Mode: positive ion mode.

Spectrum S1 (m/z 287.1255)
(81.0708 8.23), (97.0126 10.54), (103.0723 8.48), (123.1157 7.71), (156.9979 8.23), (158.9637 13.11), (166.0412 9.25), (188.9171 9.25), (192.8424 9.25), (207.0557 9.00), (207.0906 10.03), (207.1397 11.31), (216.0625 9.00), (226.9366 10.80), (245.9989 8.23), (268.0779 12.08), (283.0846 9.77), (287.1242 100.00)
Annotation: Ion formula C15H20NaO4+; adduct and structure open. This ion alone may not settle the call. Retention 257 s.

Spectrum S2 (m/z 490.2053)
(95.0837 15.47), (97.9917 11.05), (112.0762 19.06) = C6H10NO+, (154.9405 17.68), (169.0611 16.58), (197.0592 12.15) = C13H9O2+, (225.0579 11.05), (229.0863 77.05) = C14H13O3+, (232.0826 13.26), (241.1250 12.71), (261.0720 11.05), (284.6902 11.60), (292.8958 11.88), (306.1030 12.43), (314.1734 100.00) = C19H24NO3+, (315.1833 17.13) = C19H25NO3+•, (389.0996 12.15), (444.9749 12.15)
Annotation: Tentative composition C25H32NO9+. This scan alone may not settle the call. Retention 260 s.

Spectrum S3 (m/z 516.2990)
(107.0858 14.36) = C8H11+, (121.1008 14.79) = C9H13+, (126.0196 16.14), (149.1348 11.66), (159.0863 10.31), (163.1123 14.12) = C11H15O+, (189.1276 14.58) = C13H17O+, (203.1837 10.99), (208.0722 10.76) = C11H12O4+•, (210.1179 10.99), (213.1618 18.38), (223.1706 12.11), (227.1760 13.23), (320.2189 13.23), (337.2490 24.66), (462.2641 100.00), (480.2760 22.42) = C26H42NO5S+ (2 H2O lost), (498.2914 22.88)
Annotation: Likely formula C26H45NO7S ([M+H]+, ion C26H46NO7S+). Class: Steroids and steroid derivatives. Retention 260 s.
Possible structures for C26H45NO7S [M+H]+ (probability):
taurohyocholic acid, CC(CCC(=O)NCCS(=O)(=O)O)C1CCC2C3C(O)C(O)C4CC(O)CCC4(C)C3CCC12C, p=15%
CC(CCC(=O)NCCS(=O)(=O)O)C1CCC2C3(O)CCC4CC(O)CCC4(C)C3CC(O)C12C, p=6%
none of these, p=79%

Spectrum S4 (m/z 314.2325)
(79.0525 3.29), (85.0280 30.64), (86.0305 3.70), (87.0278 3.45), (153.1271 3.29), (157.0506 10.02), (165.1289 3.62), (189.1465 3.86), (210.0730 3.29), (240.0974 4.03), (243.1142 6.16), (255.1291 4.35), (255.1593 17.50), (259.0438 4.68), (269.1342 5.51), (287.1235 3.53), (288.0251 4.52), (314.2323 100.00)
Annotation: Ion formula C17H32NO4+; adduct and structure open. Retention 261 s.

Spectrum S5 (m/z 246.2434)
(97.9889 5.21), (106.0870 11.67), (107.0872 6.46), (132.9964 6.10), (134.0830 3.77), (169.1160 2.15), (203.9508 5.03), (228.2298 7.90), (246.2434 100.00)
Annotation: Tentative composition C14H32NO2+. This scan alone may not settle the call. Retention 261 s.

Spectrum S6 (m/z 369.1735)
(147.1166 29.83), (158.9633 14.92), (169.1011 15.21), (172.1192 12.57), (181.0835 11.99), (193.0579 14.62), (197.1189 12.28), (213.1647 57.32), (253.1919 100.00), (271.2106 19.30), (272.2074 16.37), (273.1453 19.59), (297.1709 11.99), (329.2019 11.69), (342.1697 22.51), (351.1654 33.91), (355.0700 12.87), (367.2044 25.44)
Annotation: Tentative composition C19H29O5S+. Some main peaks are unassigned, so the spectrum may be mixed. Retention 262 s.

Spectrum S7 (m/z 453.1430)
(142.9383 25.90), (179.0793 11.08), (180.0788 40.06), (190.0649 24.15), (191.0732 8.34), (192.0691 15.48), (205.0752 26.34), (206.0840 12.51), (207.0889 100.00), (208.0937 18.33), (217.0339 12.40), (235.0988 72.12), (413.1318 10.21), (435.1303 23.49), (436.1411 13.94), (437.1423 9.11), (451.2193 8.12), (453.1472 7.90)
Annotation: Ion formula C22H22ClN6O3+; adduct and structure open. This scan alone may not settle the call. Retention 263 s.

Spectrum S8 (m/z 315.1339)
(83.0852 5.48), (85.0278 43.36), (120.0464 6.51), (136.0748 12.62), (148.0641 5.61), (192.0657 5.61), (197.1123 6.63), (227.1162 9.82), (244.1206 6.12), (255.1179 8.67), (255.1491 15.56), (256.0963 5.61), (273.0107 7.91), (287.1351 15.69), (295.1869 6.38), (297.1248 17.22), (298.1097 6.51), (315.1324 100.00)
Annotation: Ion formula C17H19N2O4+; adduct and structure open. Retention 263 s.

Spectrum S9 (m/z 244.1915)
(83.0474 8.11), (97.1012 6.90) = C7H13+, (100.0743 7.42), (121.1030 12.07), (124.0889 6.38), (125.0967 6.21) = C8H13O+, (139.0745 6.55), (146.9861 5.86), (147.1195 6.55), (160.9277 5.86), (163.1475 14.14) = C12H19+ (CH7NO3 lost), (173.1322 9.83) = C13H17+ (H9NO3 lost), (198.1848 7.07) = C12H24NO+ (CH2O2 lost), (208.1703 16.38), (226.1789 100.00) = C13H24NO2+ (H2O lost), (227.1393 5.86), (227.1883 9.83), (230.8321 6.03)
Annotation: [M+H]+ of C13H25NO3; a weak lead is N-Undecanoylglycine, CCCCCCCCCCC(=O)NCC(=O)O or something close to it. Retention 266 s.
Possible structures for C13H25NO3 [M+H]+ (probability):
N-Undecanoylglycine, CCCCCCCCCCC(=O)NCC(=O)O, p=52%
none of these, p=48%

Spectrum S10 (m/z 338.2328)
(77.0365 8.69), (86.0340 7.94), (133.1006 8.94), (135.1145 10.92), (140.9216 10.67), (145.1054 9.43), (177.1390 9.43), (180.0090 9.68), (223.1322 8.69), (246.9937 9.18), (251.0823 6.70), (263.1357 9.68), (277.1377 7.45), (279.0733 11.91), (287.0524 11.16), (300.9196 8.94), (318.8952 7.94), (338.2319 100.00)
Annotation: Tentative composition C19H32NO4+. This scan alone may not settle the call. Retention 268 s.

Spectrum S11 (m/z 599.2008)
(171.0671 10.55), (178.0773 16.44) = C14H10+•, (192.0799 65.19) = C14H10N+, (193.0868 11.92), (207.0932 54.54) = C13H16Cl+, (235.0998 10.41) = C13H16ClN2+, (261.0995 28.49) = C11H18ClN2O3+, (262.1031 11.10), (299.1367 17.26), (362.1412 12.74) = C22H21ClN3+, (365.1122 13.15), (383.1245 29.74) = C19H24ClO6+, (384.1358 15.34) = C22H23ClNO3+, (423.1646 15.06), (553.1829 72.07), (554.1926 16.58), (555.1895 10.82), (599.2033 100.00) = C28H32ClN6O7+ precursor
Annotation: Likely formula C28H31ClN6O7 ([M+H]+, ion C28H32ClN6O7+). Class: Benzene and substituted derivatives. Retention 269 s.
Possible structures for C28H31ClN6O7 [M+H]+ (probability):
losartan n2-glucuronide, CCCCc1nc(Cl)c(CO)n1Cc1ccc(-c2ccccc2-c2nnn(C3OC(C(=O)O)C(O)C(O)C3O)n2)cc1, p=48%
CCCCc1nc(Cl)c(COC2OC(C(=O)O)C(O)C(O)C2O)n1Cc1ccc(-c2ccccc2-c2nn[nH]n2)cc1, p=7%
CCCCc1nc(Cl)c(CO)n1Cc1ccc(-c2ccccc2-c2nnnn2C2OC(C(=O)O)C(O)C(O)C2O)cc1, p=5%
none of these, p=40%

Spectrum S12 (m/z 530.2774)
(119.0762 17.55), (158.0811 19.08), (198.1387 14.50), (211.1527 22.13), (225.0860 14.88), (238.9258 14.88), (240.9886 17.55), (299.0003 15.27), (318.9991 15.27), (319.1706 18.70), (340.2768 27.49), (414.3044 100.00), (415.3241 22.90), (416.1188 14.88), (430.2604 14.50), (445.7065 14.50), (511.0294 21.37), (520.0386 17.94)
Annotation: Tentative composition C26H44NO8S+. Retention 269 s.

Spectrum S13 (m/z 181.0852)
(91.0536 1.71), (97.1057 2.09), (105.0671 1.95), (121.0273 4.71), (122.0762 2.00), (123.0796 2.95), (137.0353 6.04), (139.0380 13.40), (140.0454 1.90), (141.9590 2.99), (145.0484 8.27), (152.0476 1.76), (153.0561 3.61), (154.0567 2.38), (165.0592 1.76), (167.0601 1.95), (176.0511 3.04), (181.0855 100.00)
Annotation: Ion formula C10H13O3+; adduct and structure open. This scan alone may not settle the call. Retention 270 s.

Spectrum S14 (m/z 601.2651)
(167.0803 4.84) = C8H11N2O2+, (212.1309 5.93), (225.0981 5.26) = C9H13N4O3+, (226.1013 5.93), (242.1379 4.59) = C12H20NO4+, (251.0826 4.59), (255.1099 6.34), (255.1452 5.34) = C11H19N4O3+, (285.1252 8.43), (299.1375 100.00) = C17H19N2O3+, (300.1418 41.31), (301.1595 9.85), (303.1332 24.88) = C16H19N2O4+, (304.1358 5.01), (313.1507 5.09) = C13H21N4O5+, (582.2652 8.85), (583.2617 4.59), (599.2924 10.60)
Annotation: Tentative composition C33H37N4O7+. Retention 274 s.

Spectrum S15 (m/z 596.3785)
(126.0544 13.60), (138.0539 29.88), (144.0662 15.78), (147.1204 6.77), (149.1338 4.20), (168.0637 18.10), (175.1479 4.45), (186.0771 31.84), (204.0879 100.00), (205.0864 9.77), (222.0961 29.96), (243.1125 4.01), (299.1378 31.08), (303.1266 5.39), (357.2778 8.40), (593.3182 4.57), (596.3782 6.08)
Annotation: Tentative composition C32H54NO9+. This scan alone may not settle the call. Retention 275 s.

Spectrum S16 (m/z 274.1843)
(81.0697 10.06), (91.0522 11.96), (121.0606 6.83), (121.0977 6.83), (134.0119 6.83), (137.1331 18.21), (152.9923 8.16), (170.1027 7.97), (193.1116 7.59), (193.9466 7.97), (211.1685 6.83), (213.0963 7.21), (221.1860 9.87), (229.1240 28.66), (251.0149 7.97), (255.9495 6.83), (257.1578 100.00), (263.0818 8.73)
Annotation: Tentative composition C14H28NO2S+. This scan alone may not settle the call. Retention 276 s.

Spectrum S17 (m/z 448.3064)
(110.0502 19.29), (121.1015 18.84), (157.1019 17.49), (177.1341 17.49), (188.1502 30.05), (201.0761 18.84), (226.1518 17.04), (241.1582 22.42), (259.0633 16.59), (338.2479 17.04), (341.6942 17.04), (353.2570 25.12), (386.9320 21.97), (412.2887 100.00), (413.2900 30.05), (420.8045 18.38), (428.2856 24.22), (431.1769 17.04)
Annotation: Tentative composition C26H42NO5+. Some main peaks are unassigned, so the spectrum may be mixed. Retention 277 s.

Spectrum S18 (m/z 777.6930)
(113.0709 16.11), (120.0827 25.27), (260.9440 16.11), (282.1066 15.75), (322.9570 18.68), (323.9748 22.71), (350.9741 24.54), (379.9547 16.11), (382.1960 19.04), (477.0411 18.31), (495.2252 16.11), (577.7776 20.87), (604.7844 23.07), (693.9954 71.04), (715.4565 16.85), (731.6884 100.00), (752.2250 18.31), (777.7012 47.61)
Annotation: Low-mass fragments fit 113.0709 C5H9N2O+. Retention 280 s.

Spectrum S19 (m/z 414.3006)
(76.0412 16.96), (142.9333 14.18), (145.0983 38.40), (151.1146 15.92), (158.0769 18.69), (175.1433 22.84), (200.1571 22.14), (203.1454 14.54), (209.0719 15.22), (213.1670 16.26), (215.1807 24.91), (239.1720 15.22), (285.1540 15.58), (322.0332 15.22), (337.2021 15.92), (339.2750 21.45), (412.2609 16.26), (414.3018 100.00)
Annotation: Ion formula C26H40NO3+; adduct and structure open. This scan alone may not settle the call. Some main peaks are unassigned, so the spectrum may be mixed. Retention 280 s.

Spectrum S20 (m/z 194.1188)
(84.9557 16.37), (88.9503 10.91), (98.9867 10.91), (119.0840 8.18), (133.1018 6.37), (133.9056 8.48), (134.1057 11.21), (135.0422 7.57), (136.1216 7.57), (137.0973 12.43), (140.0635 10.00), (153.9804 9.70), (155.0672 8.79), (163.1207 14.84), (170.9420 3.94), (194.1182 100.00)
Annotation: Reads as inorganic or metal-containing ion. This scan alone may not settle the call. Retention 281 s.

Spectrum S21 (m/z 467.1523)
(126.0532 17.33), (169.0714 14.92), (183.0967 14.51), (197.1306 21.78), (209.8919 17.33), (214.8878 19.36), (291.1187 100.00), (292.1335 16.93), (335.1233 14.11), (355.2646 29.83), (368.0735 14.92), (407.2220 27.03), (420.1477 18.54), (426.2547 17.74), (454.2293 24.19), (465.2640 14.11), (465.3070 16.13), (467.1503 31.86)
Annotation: Tentative composition C20H28NaO11+. Some main peaks are unassigned, so the spectrum may be mixed. Retention 281 s.

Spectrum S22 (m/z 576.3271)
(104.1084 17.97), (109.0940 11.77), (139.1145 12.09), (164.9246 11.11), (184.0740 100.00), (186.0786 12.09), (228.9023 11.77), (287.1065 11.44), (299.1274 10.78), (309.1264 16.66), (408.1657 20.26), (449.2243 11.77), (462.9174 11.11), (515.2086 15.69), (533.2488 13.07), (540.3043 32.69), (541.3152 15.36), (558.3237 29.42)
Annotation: Tentative composition C28H51NO9P+. This scan alone may not settle the call. Retention 282 s.

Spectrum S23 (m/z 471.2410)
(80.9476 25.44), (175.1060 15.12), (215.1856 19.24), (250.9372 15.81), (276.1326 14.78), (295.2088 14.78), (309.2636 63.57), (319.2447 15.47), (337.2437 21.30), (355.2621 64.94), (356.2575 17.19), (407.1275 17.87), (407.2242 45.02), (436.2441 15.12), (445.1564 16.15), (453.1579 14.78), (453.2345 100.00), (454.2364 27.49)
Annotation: Tentative composition C24H39O7S+. Retention 282 s.

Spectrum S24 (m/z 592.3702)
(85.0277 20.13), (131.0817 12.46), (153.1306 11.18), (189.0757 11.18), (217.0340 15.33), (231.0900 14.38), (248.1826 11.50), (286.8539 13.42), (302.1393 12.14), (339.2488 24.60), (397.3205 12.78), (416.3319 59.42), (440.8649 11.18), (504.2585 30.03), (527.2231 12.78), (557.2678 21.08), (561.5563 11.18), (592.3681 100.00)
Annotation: Low-mass fragments fit 131.0817 C5H11N2O2+, 85.0277 C4H5O2+. Retention 286 s.

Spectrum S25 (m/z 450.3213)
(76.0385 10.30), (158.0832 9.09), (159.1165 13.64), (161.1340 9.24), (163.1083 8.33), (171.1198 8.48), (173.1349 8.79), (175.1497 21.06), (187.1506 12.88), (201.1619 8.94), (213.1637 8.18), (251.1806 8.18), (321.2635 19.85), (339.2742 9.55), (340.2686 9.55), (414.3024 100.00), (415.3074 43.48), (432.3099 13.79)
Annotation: Ion formula C26H44NO5+; adduct and structure open. Retention 289 s.

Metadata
Organism: Homo sapiens
Mass spectrometer: maXis 4G
Preparation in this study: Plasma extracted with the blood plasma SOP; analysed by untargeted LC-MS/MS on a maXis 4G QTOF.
This injection: material: blood plasma; clinical group: liver cirrhosis
Data set: Nobel twin study blood plasma
